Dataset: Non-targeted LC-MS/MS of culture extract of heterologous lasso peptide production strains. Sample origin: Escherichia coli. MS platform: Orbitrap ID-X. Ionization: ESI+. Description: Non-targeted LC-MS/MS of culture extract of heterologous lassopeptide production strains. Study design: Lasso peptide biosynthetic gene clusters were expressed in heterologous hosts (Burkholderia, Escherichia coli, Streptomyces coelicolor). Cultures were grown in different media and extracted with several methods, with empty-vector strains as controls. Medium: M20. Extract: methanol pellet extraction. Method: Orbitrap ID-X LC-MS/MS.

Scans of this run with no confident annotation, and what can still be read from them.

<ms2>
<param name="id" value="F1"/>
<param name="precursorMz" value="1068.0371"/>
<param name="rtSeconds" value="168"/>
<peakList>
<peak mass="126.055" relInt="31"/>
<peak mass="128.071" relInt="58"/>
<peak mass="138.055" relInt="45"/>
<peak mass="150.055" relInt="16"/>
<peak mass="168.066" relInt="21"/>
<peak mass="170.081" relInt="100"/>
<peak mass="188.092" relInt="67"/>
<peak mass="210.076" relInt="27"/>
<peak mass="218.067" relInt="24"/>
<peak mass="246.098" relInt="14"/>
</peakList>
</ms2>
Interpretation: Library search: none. No confident formula. Small ions: 170.081 C8H12NO3+, 168.066 C8H10NO3+, 138.055 C7H8NO2+, 128.071 C6H10NO2+, 126.055 C6H8NO2+.

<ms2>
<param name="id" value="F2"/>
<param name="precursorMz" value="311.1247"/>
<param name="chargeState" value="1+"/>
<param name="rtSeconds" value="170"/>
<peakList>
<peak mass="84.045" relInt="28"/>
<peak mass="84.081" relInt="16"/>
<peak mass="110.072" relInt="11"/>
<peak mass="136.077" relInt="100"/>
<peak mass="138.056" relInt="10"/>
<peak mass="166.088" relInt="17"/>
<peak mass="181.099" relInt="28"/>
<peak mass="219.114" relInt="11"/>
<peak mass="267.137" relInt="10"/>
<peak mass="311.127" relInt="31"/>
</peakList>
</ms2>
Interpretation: Ion formula C14H19N2O6+; adduct and structure open.

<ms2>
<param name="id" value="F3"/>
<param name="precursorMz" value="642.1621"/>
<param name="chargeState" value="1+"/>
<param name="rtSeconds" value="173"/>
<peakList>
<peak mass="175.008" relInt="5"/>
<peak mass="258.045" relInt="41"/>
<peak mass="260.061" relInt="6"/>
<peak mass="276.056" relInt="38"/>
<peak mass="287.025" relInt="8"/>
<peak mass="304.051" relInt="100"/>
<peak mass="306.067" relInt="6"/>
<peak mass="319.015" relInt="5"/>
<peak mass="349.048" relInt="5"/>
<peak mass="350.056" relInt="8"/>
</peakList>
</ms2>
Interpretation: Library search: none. Ranked ion formulas (unconfirmed): C22H32N3O19+ (score 0.10, explains 98%).

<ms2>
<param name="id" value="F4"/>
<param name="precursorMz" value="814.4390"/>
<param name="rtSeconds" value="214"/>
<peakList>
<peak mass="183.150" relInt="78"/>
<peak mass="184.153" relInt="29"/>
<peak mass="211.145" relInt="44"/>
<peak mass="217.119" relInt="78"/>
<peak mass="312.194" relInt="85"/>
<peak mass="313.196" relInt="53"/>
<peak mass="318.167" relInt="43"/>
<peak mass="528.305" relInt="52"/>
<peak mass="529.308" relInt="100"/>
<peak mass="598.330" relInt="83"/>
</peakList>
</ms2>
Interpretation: Ion C36H61N8O13+, likely [M+H]+ of C36H60N8O13; structure open. What was isolated is the M+1 isotope of that ion.

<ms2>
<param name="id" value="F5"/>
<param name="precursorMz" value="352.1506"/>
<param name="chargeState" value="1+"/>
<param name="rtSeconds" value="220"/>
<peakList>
<peak mass="84.044" relInt="24" assignment="C4H6NO+"/>
<peak mass="94.065" relInt="39" assignment="C6H8N+"/>
<peak mass="102.055" relInt="23" assignment="C4H8NO2+"/>
<peak mass="113.023" relInt="47" assignment="C5H5O3+"/>
<peak mass="130.050" relInt="19" assignment="C5H8NO3+"/>
<peak mass="136.076" relInt="100" assignment="C8H10NO+"/>
<peak mass="146.060" relInt="44" assignment="C9H8NO+"/>
<peak mass="174.055" relInt="29" assignment="C10H8NO2+ (loss of C6H14N2O4)"/>
<peak mass="206.082" relInt="34"/>
<peak mass="223.109" relInt="18"/>
</peakList>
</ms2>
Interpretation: Tentative composition C16H22N3O6+.

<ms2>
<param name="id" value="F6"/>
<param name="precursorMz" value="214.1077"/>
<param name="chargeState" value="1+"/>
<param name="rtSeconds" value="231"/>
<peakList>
<peak mass="55.018" relInt="14" assignment="C3H3O+ (loss of C7H13NO3)"/>
<peak mass="55.054" relInt="6" assignment="C4H7+ (loss of C6H9NO4)"/>
<peak mass="69.070" relInt="40" assignment="C5H9+ (loss of C5H7NO4)"/>
<peak mass="72.044" relInt="13" assignment="C3H6NO+ (loss of C7H10O3)"/>
<peak mass="73.028" relInt="5" assignment="C3H5O2+ (loss of C7H11NO2)"/>
<peak mass="73.065" relInt="5" assignment="C4H9O+ (loss of C6H7NO3)"/>
<peak mass="84.044" relInt="5" assignment="C4H6NO+ (loss of C6H10O3)"/>
<peak mass="86.096" relInt="18" assignment="C5H12N+ (loss of C5H4O4)"/>
<peak mass="97.065" relInt="5" assignment="C6H9O+ (loss of C4H7NO3)"/>
<peak mass="100.039" relInt="100" assignment="C4H6NO2+ (loss of C6H10O2)"/>
</peakList>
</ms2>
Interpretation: [M+H-H2O]+ of C10H17NO5; probably 2-(3-carboxypropanoylamino)-3-methylpentanoic acid, CCC(C)C(NC(=O)CCC(=O)O)C(=O)O or a near isomer. Likely class: Carboxylic acids and derivatives.
Ranked candidates for C10H17NO5 [M+H-H2O]+: 2-(3-carboxypropanoylamino)-3-methylpentanoic acid, CCC(C)C(NC(=O)CCC(=O)O)C(=O)O: 84%; N-succinyl-leucine, CC(C)CC(NC(=O)CCC(=O)O)C(=O)O: 6%; something else: 10%

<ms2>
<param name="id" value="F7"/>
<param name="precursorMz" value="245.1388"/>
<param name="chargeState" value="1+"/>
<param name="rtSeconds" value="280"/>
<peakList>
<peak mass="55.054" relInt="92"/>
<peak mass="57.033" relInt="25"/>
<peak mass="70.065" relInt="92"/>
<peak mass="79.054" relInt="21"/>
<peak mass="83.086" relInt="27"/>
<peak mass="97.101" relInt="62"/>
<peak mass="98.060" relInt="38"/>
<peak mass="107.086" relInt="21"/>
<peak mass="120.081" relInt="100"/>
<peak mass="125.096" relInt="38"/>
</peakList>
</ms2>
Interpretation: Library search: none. No confident formula. Precursor loses C6H10O5 to 83.086. Small ions: 125.096 C8H13O+, 120.081 C8H10N+, 107.086 C8H11+, 98.060 C5H8NO+, 97.101 C7H13+, 83.086 C6H11+, 79.054 C6H7+, 70.065 C4H8N+, 57.033 C3H5O+, 55.054 C4H7+.

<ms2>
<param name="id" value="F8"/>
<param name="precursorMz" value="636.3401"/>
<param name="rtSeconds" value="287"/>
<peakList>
<peak mass="95.085" relInt="13" assignment="C7H11+"/>
<peak mass="109.101" relInt="10" assignment="C8H13+"/>
<peak mass="116.070" relInt="13" assignment="C5H10NO2+"/>
<peak mass="120.081" relInt="10" assignment="C8H10N+"/>
<peak mass="233.129" relInt="79" assignment="C13H17N2O2+"/>
<peak mass="233.165" relInt="13" assignment="C14H21N2O+"/>
<peak mass="261.124" relInt="52" assignment="C14H17N2O3+"/>
<peak mass="279.134" relInt="8" assignment="C14H19N2O4+"/>
<peak mass="376.188" relInt="37"/>
<peak mass="495.442" relInt="100"/>
</peakList>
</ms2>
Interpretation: Ion C34H46N5O7+, likely [M+H]+ of C34H45N5O7; structure open.
Ranked candidates for C34H45N5O7 [M+H]+: CC(C)CC(NC(=O)C(N)Cc1ccccc1)C(=O)N1CCCC1C(=O)NC(Cc1ccc(O)cc1)C(=O)N1CCCC1C(=O)O (in silico): 6%; CCC(C)C(NC(=O)C(N)Cc1ccccc1)C(=O)N1CCCC1C(=O)NC(Cc1ccc(O)cc1)C(=O)N1CCCC1C(=O)O (in silico): 5%; something else: 89%

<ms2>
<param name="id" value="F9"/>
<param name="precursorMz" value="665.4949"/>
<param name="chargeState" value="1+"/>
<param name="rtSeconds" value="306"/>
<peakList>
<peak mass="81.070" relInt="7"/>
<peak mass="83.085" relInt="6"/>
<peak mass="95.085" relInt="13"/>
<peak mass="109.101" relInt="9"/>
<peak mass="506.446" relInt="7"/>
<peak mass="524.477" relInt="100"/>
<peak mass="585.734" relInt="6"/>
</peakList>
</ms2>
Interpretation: Tentative composition C35H71NO8P+. What was isolated is the M+1 isotope of that ion.

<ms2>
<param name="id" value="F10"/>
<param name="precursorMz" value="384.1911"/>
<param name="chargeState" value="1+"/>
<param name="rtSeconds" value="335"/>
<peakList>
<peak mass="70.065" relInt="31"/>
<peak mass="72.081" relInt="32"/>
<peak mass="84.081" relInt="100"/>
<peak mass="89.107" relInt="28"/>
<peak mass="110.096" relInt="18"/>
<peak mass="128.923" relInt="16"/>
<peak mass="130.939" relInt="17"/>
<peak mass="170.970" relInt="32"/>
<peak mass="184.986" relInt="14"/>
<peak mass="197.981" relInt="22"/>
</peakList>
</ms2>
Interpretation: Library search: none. No confident formula. Small ions: 110.096 C7H12N+, 89.107 C4H13N2+, 84.081 C5H10N+, 72.081 C4H10N+, 70.065 C4H8N+.

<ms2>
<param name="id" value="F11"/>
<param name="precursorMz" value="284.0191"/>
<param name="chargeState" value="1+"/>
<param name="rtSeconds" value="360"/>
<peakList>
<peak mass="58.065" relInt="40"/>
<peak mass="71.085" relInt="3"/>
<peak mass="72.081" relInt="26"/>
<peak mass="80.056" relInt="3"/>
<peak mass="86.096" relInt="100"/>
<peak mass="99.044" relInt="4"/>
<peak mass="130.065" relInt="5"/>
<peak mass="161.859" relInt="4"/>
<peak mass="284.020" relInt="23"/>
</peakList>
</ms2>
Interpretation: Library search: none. No confident formula. Small ions: 72.081 C4H10N+, 58.065 C3H8N+.

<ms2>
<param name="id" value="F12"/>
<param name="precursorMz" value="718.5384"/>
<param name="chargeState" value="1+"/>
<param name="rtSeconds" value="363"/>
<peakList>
<peak mass="83.086" relInt="7" assignment="C6H11+"/>
<peak mass="85.102" relInt="4"/>
<peak mass="95.087" relInt="14"/>
<peak mass="109.102" relInt="10" assignment="C8H13+"/>
<peak mass="265.256" relInt="7"/>
<peak mass="365.227" relInt="5"/>
<peak mass="577.530" relInt="100" assignment="C34H74O4P+ (loss of C5H3NO4)"/>
</peakList>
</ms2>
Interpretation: Likely the lipid PA 36:2 (C39H73O8P, [M+NH4]+). This scan alone may not settle the call.

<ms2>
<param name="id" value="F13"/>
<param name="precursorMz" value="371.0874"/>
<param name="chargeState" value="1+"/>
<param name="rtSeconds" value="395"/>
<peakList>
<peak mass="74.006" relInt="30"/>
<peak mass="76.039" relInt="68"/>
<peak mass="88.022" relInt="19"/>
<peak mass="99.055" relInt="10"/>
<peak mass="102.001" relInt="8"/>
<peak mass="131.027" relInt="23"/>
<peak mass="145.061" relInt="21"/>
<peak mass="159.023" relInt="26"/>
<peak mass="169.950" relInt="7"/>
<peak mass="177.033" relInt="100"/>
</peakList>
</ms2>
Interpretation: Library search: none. Ranked ion formulas (unconfirmed): C16H17F2N2O4S+ (score 0.76, explains 93%). The first would be C16H16F2N2O4S as [M+H]+. Assuming C16H17F2N2O4S+: fragment formulas: 145.061 C5H9N2O3+, 131.027 C4H7N2OS+, 102.001 C3H4NOS+, 99.055 C4H7N2O+, 88.022 C3H6NS+, 76.039 C2H6NO2+, 74.006 C2H4NS+.

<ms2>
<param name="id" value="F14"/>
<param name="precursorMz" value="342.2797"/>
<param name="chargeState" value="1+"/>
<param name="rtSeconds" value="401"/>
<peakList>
<peak mass="91.054" relInt="100" assignment="C7H7+"/>
<peak mass="173.524" relInt="3"/>
<peak mass="250.218" relInt="18"/>
<peak mass="342.281" relInt="21" assignment="precursor"/>
</peakList>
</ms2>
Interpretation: Ion formula C23H36NO+; adduct and structure open.

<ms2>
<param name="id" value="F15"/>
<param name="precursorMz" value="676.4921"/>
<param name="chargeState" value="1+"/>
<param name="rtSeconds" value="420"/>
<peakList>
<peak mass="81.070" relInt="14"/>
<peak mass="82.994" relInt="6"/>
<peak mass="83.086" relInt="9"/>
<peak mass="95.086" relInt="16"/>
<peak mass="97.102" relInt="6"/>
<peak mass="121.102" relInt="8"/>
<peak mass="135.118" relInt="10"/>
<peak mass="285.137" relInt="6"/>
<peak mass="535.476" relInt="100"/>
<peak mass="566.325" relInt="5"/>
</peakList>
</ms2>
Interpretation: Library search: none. No confident formula. Small ions: 97.102 C7H13+, 95.086 C7H11+, 83.086 C6H11+, 81.070 C6H9+.

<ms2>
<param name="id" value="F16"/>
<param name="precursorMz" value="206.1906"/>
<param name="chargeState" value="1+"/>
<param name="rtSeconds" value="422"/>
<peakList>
<peak mass="107.073" relInt="48" assignment="C7H9N+•"/>
<peak mass="108.080" relInt="9" assignment="C7H10N+ (loss of C7H14)"/>
<peak mass="120.081" relInt="13" assignment="C8H10N+ (loss of C6H14)"/>
<peak mass="206.190" relInt="100" assignment="precursor"/>
</peakList>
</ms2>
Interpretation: Ion C14H24N+, likely [M+H]+ of C14H23N; structure open. Likely class: Pyridines and derivatives.
Ranked candidates for C14H23N [M+H]+: N-heptyl-4-methylaniline, CCCCCCCNc1ccc(C)cc1: 8%; 4-methyl-N-(5-methylhexyl)aniline, Cc1ccc(NCCCCC(C)C)cc1: 7%; something else: 85%

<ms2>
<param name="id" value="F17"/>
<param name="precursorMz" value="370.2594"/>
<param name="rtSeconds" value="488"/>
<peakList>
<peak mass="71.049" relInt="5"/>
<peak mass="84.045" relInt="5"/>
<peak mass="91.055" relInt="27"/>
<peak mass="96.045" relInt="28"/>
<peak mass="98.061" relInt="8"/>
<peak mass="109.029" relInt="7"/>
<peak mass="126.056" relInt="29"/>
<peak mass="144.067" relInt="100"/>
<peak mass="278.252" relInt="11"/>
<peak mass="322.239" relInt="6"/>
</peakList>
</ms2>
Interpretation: Ion formula C20H36NO5+; adduct and structure open. This ion alone may not settle the call.

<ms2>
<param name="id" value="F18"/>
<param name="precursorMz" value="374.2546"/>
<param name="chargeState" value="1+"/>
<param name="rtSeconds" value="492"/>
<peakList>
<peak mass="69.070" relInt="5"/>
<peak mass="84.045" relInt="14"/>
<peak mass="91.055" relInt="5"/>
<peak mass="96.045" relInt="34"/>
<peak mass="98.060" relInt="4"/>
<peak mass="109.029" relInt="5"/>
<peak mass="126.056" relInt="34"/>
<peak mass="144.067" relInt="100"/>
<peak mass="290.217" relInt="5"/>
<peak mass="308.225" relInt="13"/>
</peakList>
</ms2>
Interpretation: Ion formula C19H36NO6+; adduct and structure open.

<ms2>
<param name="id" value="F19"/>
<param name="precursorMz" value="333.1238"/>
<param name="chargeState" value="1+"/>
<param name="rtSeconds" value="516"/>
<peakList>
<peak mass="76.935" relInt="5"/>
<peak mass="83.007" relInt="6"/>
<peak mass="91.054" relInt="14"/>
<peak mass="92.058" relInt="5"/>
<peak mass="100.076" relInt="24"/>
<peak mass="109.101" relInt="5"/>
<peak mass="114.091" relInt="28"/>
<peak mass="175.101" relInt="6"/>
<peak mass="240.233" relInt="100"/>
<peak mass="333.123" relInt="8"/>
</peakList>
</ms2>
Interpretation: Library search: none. No confident formula. Small ions: 114.091 C6H12NO+, 109.101 C8H13+, 100.076 C5H10NO+, 91.054 C7H7+.

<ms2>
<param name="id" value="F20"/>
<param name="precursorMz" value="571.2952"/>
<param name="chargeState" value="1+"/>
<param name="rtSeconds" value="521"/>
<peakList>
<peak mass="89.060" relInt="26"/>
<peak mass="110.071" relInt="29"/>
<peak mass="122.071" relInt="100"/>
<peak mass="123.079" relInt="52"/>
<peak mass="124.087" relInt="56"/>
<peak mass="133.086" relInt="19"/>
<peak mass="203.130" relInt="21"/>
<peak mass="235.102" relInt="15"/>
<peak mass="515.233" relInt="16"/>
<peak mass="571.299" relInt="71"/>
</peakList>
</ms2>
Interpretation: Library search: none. No confident formula. Small ions: 133.086 C6H13O3+, 124.087 C6H10N3+, 122.071 C6H8N3+, 110.071 C5H8N3+, 89.060 C4H9O2+.

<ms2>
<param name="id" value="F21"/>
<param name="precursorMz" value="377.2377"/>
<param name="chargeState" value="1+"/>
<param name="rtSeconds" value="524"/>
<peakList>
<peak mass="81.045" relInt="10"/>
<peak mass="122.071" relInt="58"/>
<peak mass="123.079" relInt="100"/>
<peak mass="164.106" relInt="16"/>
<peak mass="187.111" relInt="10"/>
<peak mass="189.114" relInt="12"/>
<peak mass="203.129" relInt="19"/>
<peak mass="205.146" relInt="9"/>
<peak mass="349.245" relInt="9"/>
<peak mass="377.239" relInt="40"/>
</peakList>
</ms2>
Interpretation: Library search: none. No confident formula. Small ions: 122.071 C6H8N3+, 81.045 C4H5N2+.

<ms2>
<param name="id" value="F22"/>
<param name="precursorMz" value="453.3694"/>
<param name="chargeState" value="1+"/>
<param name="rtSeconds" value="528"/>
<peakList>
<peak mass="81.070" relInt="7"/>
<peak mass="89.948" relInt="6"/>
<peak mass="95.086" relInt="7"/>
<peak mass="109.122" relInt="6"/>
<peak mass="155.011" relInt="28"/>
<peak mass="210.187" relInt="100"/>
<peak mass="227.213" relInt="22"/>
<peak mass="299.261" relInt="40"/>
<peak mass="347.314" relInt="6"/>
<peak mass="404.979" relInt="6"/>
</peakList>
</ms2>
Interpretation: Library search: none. No confident formula. Small ions: 95.086 C7H11+, 81.070 C6H9+.

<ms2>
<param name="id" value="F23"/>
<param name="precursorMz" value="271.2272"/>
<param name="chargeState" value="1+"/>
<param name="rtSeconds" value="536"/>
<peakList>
<peak mass="57.033" relInt="40" assignment="C3H5O+"/>
<peak mass="57.070" relInt="100" assignment="C4H9+"/>
<peak mass="67.054" relInt="21" assignment="C5H7+"/>
<peak mass="69.070" relInt="12" assignment="C5H9+"/>
<peak mass="71.085" relInt="32" assignment="C5H11+"/>
<peak mass="81.070" relInt="26" assignment="C6H9+ (loss of C10H22O3)"/>
<peak mass="85.101" relInt="12" assignment="C6H13+ (loss of C10H18O3)"/>
<peak mass="95.085" relInt="41" assignment="C7H11+ (loss of C9H20O3)"/>
<peak mass="109.101" relInt="18" assignment="C8H13+ (loss of C8H18O3)"/>
<peak mass="271.228" relInt="12" assignment="precursor"/>
</peakList>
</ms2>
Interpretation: Tentatively the lipid MG 13:0 (C16H32O4, [M+H-H2O]+).

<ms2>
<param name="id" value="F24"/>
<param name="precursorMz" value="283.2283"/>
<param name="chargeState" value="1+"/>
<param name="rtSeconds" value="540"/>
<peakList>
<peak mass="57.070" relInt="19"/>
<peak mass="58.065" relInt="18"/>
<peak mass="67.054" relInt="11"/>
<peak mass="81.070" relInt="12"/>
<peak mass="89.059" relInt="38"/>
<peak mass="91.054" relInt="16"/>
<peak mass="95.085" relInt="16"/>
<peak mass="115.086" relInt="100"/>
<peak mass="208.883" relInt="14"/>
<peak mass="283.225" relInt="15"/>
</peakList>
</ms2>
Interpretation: Ion formula C17H31O3+; adduct and structure open. This scan alone may not settle the call.

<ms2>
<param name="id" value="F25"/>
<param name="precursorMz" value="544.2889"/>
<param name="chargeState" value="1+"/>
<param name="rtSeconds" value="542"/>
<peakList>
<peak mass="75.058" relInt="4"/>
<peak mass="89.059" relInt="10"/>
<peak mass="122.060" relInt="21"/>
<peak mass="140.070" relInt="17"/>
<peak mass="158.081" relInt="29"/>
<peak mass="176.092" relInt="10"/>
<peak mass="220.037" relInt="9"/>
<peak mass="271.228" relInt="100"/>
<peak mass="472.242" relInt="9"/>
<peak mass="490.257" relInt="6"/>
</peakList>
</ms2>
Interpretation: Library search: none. Ranked ion formulas (unconfirmed): C28H43NNaO8+ (score 0.45, explains 91%). Small ions: 158.081 C7H12NO3+, 140.070 C7H10NO2+, 122.060 C7H8NO+, 89.059 C4H9O2+.

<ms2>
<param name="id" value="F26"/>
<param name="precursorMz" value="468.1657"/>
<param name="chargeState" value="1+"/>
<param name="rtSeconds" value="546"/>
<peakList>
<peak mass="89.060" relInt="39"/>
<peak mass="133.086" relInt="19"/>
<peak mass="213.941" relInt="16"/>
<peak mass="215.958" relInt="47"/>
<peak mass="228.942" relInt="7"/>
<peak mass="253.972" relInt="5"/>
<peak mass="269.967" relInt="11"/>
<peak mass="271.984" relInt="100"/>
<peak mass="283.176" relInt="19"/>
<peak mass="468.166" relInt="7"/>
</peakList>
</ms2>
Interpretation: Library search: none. No confident formula. Small ions: 133.086 C6H13O3+, 89.060 C4H9O2+.

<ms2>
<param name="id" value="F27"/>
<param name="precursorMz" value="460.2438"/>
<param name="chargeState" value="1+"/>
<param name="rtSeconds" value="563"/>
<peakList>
<peak mass="120.966" relInt="21"/>
<peak mass="145.997" relInt="7" assignment="C2H6NNaO3P+"/>
<peak mass="164.008" relInt="5" assignment="C2H8NNaO4P+"/>
<peak mass="176.992" relInt="9" assignment="C3H7NaO5P+"/>
<peak mass="195.003" relInt="25" assignment="C3H9NaO6P+"/>
<peak mass="297.242" relInt="58" assignment="C18H33O3+ (loss of C2H7NNaO4P)"/>
<peak mass="337.235" relInt="8" assignment="C18H34NaO4+ (loss of C2H6NO3P)"/>
<peak mass="399.190" relInt="21" assignment="C18H33NaO6P+ (loss of C2H7NO)"/>
<peak mass="417.202" relInt="100" assignment="C18H35NaO7P+ (loss of C2H5N)"/>
<peak mass="460.242" relInt="16" assignment="precursor"/>
</peakList>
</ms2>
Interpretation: Ion C20H40NNaO7P+, likely [M+Na]+ of C20H40NO7P; structure open. Likely class: Glycerophospholipids.

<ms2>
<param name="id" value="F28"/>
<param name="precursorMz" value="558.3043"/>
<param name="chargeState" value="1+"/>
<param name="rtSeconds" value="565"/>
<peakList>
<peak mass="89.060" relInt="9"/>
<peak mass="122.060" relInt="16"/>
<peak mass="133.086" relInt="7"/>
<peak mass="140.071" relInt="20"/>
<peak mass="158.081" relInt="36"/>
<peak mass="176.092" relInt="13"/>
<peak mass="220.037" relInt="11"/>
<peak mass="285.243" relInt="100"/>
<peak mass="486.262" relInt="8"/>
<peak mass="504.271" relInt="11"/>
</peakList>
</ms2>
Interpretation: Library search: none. Ranked ion formulas (unconfirmed): C24H49NO11P+ (score 0.38, explains 95%); C29H45NNaO8+ (score 0.09, explains 95%). Precursor loses 3 H2O to 504.271. Small ions: 158.081 C7H12NO3+, 140.071 C7H10NO2+, 133.086 C6H13O3+, 122.060 C7H8NO+, 89.060 C4H9O2+.

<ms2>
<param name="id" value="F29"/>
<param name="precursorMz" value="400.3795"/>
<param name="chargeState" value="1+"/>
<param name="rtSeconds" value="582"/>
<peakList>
<peak mass="91.054" relInt="100" assignment="C7H7+"/>
<peak mass="112.325" relInt="10"/>
<peak mass="140.266" relInt="11"/>
<peak mass="148.789" relInt="9"/>
<peak mass="149.784" relInt="25"/>
<peak mass="153.361" relInt="9"/>
<peak mass="220.207" relInt="41" assignment="C15H26N+ (loss of C9H24O3)"/>
<peak mass="310.312" relInt="56"/>
</peakList>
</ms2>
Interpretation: Ion formula C24H50NO3+; adduct and structure open.
Ranked candidates for C24H46O3 [M+NH4]+: Lauric anhydride, CCCCCCCCCCCC(=O)OC(=O)CCCCCCCCCCC: 14%; something else: 86%

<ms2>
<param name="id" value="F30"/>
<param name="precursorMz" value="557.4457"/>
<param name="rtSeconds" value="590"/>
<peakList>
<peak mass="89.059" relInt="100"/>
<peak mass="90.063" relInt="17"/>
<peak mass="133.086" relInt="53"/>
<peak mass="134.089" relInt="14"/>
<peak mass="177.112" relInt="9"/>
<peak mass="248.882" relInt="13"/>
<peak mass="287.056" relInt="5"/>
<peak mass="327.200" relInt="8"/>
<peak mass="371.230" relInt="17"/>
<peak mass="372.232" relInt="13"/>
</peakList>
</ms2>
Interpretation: [M+NH4]+ of C28H58O9; a weak lead is Octaethylene glycol monododecyl ether, CCCCCCCCCCCCOCCOCCOCCOCCOCCOCCOCCOCCO or something close to it. Likely class: Organooxygen compounds. What was isolated is the M+1 isotope of that ion.

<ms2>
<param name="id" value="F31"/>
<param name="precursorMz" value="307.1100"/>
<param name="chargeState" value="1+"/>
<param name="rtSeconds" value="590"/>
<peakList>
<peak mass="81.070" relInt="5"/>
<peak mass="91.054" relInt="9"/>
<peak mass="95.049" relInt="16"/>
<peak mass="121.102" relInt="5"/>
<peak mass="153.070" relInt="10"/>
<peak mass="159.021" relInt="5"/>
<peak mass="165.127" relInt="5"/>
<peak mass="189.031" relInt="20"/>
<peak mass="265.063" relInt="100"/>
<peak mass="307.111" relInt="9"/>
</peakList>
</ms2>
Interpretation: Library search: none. No confident formula. Precursor loses C3H6 to 265.063. Small ions: 95.049 C6H7O+, 91.054 C7H7+.

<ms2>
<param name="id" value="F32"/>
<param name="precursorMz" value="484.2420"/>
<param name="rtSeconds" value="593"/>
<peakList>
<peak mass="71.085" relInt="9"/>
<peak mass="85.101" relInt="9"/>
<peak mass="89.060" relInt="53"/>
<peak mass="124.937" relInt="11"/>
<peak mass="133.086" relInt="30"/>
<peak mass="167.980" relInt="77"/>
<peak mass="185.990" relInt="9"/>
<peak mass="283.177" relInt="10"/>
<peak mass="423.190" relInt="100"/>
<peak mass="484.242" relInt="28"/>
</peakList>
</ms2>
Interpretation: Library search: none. Ranked ion formulas (unconfirmed): C24H35N3NaO6+ (score 0.13, explains 87%). Small ions: 133.086 C6H13O3+, 89.060 C4H9O2+, 85.101 C6H13+, 71.085 C5H11+.

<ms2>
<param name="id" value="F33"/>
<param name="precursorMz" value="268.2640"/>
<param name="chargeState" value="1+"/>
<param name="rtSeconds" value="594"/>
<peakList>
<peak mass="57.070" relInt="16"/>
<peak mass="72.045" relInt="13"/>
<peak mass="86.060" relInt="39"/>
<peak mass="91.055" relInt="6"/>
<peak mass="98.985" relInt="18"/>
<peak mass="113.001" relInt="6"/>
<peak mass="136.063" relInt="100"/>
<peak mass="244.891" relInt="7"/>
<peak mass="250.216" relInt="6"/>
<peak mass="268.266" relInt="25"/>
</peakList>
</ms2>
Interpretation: Tentative composition C17H34NO+. This scan alone may not settle the call. Some main peaks are unassigned, so the spectrum may be mixed.

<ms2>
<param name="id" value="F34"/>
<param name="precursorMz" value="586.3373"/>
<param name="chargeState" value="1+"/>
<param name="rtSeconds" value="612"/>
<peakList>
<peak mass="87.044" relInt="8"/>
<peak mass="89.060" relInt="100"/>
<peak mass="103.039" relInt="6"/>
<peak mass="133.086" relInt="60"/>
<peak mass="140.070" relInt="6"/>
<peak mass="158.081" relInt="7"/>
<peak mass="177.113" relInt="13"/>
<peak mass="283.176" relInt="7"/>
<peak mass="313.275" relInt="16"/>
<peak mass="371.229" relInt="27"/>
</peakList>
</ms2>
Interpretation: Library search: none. Ranked ion formulas (unconfirmed): C33H48NO8+ (score 0.50, explains 87%). Assuming C33H48NO8+: assigned ions: 283.176 C12H27O7+, 158.081 C7H12NO3+, 140.070 C7H10NO2+, 103.039 C4H7O3+, 87.044 C4H7O2+.
